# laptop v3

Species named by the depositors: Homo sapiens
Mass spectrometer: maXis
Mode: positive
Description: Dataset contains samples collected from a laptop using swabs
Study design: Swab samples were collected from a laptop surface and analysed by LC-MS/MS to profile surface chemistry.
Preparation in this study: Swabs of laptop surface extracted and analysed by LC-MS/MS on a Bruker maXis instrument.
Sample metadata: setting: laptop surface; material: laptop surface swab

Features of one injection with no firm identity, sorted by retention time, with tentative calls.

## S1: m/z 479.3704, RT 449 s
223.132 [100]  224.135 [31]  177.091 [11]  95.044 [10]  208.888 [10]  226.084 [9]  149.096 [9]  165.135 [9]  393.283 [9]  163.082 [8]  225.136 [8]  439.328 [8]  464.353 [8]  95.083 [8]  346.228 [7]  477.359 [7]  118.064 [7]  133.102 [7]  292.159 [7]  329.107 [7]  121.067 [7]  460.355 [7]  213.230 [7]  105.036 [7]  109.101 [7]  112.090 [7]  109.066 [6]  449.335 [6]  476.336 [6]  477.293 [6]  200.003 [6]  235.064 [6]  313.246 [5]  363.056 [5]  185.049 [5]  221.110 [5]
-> Fragments with one fitting formula: 133.102 C10H13+, 109.101 C8H13+.

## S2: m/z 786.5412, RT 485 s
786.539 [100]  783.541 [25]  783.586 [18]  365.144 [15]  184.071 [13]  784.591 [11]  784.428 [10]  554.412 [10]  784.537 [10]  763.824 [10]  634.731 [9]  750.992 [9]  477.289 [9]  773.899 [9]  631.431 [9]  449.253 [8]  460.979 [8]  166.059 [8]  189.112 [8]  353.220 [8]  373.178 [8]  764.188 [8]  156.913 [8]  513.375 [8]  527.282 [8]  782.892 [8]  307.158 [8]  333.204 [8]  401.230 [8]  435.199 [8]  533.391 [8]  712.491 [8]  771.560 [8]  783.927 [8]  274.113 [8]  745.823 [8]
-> Best ion formula, uncertain: C46H77NO7P+.

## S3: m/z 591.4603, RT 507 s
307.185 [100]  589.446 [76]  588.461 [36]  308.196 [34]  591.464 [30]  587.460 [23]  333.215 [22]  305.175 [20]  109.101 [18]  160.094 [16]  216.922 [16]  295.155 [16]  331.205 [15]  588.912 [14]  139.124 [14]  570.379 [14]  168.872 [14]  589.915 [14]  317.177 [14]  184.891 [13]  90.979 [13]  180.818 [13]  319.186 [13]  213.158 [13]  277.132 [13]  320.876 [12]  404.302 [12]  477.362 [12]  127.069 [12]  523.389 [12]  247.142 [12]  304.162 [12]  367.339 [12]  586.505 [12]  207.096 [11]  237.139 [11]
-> Fragments with one fitting formula: 139.124 C8H15N2+, 109.101 C8H13+.

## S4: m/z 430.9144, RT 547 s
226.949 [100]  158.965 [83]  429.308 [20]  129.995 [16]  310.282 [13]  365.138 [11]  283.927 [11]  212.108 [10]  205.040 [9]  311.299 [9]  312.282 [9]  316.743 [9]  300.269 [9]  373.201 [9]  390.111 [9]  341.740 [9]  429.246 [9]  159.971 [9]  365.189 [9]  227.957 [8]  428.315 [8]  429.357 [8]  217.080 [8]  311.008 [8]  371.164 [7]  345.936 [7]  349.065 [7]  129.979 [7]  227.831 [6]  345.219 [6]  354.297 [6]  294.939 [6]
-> Reads as inorganic or metal-containing ion. A better scan would help confirm this. (p = 0.58)
